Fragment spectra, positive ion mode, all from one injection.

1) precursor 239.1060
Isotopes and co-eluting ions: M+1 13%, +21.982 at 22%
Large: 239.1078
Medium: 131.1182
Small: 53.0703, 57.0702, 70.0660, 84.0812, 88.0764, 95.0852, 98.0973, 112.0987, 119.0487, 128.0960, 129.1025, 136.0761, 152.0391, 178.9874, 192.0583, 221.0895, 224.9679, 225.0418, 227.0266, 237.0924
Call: Low-mass fragments fit 131.1182 C6H15N2O+, 129.1025 C6H13N2O+, 84.0812 C5H10N+, 57.0702 C4H9+. Commonly read as 84.0812 (lysine or pipecolate immonium), though other structures fit. Observed at 138 s. Collision energy 32.

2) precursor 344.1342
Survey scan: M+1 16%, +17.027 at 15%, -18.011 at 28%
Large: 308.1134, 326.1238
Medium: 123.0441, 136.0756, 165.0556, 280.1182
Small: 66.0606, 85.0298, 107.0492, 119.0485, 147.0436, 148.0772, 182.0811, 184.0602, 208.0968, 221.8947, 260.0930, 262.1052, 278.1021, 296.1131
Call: Likely N-Fructosyl tyrosine, O=C(O)C(Cc1ccc(O)cc1)NCC1(O)OC(CO)C(O)C1O or a close isomer (C15H21NO8, [M+H]+). Likely class: Carboxylic acids and derivatives. (p = 0.81). Observed at 138 s. Collision energy 32.
Fragment ions: 107.0492: C7H7O+; 119.0485: C8H7O+; 123.0441: C7H7O2+; 136.0756: C8H10NO+; 147.0436: C9H7O2+; 165.0556: C9H9O3+; 182.0811: C9H12NO3+; 184.0602: C8H10NO4+; 208.0968: C11H14NO3+; 260.0930: C14H14NO4+; 278.1021: C14H16NO5+; 280.1182: C14H18NO5+; 296.1131: C14H18NO6+; 308.1134: C15H18NO6+; 326.1238: C15H20NO7+
Possible structures for C15H21NO8 [M+H]+ (probability): N-(1-deoxy-fructopyranos-1-yl)-tyrosine betaine, O=C(O)C(Cc1ccc(O)cc1)NCC1(O)OCC(O)C(O)C1O (18%); N-Fructosyl tyrosine, O=C(O)C(Cc1ccc(O)cc1)NCC1(O)OC(CO)C(O)C1O (17%); O=C(O)C(Cc1ccc(O)cc1)NCC(=O)C(O)C(O)C(O)CO (3%); something else (62%)

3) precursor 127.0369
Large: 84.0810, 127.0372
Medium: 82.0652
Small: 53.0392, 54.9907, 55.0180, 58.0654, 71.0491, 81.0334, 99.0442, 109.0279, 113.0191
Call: Low-mass fragments fit 71.0491 C4H7O+, 55.0180 C3H3O+. The spectrum may be mixed. Observed at 137 s. Collision energy 32.

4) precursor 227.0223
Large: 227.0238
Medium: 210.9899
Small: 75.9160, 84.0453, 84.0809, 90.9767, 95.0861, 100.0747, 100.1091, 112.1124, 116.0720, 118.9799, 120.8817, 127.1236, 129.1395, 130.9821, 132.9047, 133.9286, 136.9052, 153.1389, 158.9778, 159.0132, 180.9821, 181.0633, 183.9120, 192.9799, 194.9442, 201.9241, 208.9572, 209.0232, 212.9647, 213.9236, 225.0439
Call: Reads as inorganic or metal-containing ion. (p = 0.80) The spectrum may be mixed. Observed at 138 s. Collision energy 32.

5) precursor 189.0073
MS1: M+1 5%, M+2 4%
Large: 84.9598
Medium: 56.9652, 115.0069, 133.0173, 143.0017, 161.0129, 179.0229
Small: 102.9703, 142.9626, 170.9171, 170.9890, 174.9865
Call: Likely calcium adduct ion: CaC5H9O5+. (p = 0.90). Observed at 139 s. Collision energy 32.

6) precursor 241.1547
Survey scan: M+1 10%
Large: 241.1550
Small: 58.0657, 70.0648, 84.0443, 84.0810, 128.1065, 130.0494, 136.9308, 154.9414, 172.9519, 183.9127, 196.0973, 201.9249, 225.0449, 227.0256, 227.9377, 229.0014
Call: Ion formula probably C12H21N2O3+. (p = 0.86). Observed at 137 s. Collision energy 32.
Fragment ions: 58.0657: C3H8N+; 70.0648: C4H8N+; 84.0443: C4H6NO+; 84.0810: C5H10N+; 128.1065: C7H14NO+; 130.0494: C5H8NO3+; 196.0973: C10H14NO3+; 241.1550: C12H21N2O3+ precursor

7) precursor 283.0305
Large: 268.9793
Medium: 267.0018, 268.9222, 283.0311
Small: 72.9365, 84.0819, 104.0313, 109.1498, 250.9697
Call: Reads as inorganic or metal-containing ion. (p = 0.80). Observed at 138 s. Collision energy 32.

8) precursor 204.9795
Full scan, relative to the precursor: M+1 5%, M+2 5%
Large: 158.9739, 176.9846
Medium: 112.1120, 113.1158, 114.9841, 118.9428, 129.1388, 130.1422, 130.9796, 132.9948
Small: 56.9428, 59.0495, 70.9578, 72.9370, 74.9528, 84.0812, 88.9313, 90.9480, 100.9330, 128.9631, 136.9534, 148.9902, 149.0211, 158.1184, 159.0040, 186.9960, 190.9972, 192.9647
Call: Reads as inorganic or metal-containing ion. (p = 0.80). Observed at 140 s. Collision energy 32.

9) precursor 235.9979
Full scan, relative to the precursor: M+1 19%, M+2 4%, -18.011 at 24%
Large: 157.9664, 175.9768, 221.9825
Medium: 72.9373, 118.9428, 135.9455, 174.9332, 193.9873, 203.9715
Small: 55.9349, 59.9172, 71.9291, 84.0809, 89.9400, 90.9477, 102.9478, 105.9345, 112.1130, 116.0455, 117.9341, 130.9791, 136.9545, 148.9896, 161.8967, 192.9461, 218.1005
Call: Reads as inorganic or metal-containing ion. (p = 0.80). Observed at 137 s. Collision energy 32.

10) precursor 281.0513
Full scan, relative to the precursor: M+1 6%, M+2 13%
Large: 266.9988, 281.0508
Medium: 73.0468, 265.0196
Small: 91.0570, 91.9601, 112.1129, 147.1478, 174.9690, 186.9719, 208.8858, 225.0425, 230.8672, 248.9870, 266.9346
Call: Reads as siloxane background ion. (p = 0.95). Observed at 138 s. Collision energy 32.

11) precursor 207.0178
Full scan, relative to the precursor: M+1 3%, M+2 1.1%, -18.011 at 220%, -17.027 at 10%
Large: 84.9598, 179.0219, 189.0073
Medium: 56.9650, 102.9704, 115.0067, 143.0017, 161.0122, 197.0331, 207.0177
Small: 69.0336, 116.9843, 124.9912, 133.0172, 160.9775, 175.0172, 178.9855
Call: Likely calcium adduct ion: CaC5H11O6+. (p = 0.79). Observed at 137 s. Collision energy 32.

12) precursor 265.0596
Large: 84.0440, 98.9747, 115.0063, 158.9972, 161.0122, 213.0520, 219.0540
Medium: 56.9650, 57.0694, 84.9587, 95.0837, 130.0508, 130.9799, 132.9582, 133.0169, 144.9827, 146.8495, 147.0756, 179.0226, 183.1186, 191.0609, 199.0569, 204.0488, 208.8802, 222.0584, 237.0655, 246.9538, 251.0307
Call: Neutral losses: CO to 237.0655, CH2O2 to 219.0540, C5H8O4 to 133.0169. Low-mass fragments fit 84.0440 C4H6NO+, 57.0694 C4H9+. Commonly read as 84.0440 (glutamate or glutamine fragment), though other structures fit. The spectrum may be mixed. Observed at 139 s. Collision energy 32.

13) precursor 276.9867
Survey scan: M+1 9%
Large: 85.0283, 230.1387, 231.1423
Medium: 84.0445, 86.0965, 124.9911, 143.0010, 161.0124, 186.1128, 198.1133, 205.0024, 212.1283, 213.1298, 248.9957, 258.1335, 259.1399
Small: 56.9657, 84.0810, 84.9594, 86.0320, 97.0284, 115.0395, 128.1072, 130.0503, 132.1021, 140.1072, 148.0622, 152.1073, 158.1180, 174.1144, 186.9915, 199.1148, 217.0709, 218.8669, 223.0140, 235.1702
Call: Low-mass fragments fit 97.0284 C5H5O2+, 85.0283 C4H5O2+. Observed at 139 s. Collision energy 32.

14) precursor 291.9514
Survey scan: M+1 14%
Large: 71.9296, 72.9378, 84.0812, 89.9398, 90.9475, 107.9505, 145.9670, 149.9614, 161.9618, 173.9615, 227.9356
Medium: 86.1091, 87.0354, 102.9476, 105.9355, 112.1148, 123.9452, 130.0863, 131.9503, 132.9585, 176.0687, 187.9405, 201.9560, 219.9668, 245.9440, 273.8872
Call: Reads as inorganic or metal-containing ion. (p = 0.80). Observed at 137 s. Collision energy 32.

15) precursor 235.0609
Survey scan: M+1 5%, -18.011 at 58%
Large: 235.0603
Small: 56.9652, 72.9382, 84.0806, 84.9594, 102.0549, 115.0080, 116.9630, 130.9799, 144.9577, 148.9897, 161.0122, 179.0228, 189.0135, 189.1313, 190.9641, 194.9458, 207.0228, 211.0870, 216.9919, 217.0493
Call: Likely iron adduct ion: FeC6H17N3O3+. This scan alone may not settle the call. (p = 0.80). Observed at 135 s. Collision energy 32.

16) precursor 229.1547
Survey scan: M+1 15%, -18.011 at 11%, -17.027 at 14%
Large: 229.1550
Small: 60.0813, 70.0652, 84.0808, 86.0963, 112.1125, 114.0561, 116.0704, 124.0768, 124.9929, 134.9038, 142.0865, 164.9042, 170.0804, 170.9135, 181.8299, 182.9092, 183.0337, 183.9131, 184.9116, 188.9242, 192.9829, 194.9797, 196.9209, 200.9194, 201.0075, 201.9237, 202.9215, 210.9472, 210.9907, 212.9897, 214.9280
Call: Tentatively Tmap, CC(C(=O)N1CCCC1C(=O)[O-])[N+](C)(C)C (C11H21N2O3, [M]+). (p = 0.68). Observed at 135 s. Collision energy 32.
Fragment ions: 60.0813: C3H10N+; 70.0652: C4H8N+; 84.0808: C5H10N+; 86.0963: C5H12N+; 112.1125: C7H14N+; 116.0704: C5H10NO2+; 142.0865: C7H12NO2+; 170.0804: C8H12NO3+; 229.1550: C11H21N2O3+ precursor
Possible structures for C11H20N2O3 [M]+ (probability): Tmap, CC(C(=O)N1CCCC1C(=O)[O-])[N+](C)(C)C (68%); something else (32%)

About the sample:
Organism: Homo sapiens
Mass spectrometer: Thermo Q Exactive HF-X Orbitrap
Birth outcome: Not-live birth
Clinical group: low semen quality
Material: seminal plasma
Sample: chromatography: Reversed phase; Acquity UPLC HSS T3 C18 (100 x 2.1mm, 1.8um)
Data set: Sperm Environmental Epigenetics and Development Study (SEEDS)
